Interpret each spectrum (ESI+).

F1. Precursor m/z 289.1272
m/z 81.034|15 (C5H5O+),85.065|64 (C5H9O+),97.028|41 (C5H5O2+),99.044|8 (C5H7O2+),109.028|52 (C6H5O2+),127.039|100 (C6H7O3+),130.065|10,157.076|17,158.060|13,159.092|6,169.050|7 (C8H9O4+),181.087|6 (C10H13O3+),203.082|7,211.096|12 (C11H15O4+ (loss of C2H6O3)),227.082|5,245.092|6,271.071|6.
ID: Likely formula C13H20O7 ([M+H]+, ion C13H21O7+). tR 657 s.

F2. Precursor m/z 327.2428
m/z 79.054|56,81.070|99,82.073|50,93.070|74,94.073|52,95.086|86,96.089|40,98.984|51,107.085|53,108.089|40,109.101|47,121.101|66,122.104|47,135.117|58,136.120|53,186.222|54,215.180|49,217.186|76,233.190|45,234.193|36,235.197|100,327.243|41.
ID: Fragments with one fitting formula: 135.117 C10H15+, 121.101 C9H13+, 109.101 C8H13+, 107.085 C8H11+, 95.086 C7H11+, 93.070 C7H9+, 81.070 C6H9+, 79.054 C6H7+. No confident formula. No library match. tR 662 s.

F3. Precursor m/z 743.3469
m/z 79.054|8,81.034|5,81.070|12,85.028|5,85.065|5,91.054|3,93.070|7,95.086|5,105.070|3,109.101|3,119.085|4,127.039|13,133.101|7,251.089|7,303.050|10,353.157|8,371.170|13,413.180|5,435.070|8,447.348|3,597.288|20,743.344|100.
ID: Precursor loses C6H10O4 to 597.288. Fragments with one fitting formula: 133.101 C10H13+, 127.039 C6H7O3+, 119.085 C9H11+, 109.101 C8H13+, 105.070 C8H9+, 95.086 C7H11+, 93.070 C7H9+, 91.054 C7H7+, 85.065 C5H9O+, 85.028 C4H5O2+, 81.070 C6H9+, 81.034 C5H5O+, 79.054 C6H7+. No confident formula. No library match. tR 720 s.

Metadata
Organism or sample type: Solanum lycopersicum
Acquired on: Q Exactive
Method: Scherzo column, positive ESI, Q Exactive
Time: 3 days post planting
Material: Seedling
Extract: methanol-water (1:1)
Study: Tomato Endophyte Positive Mode
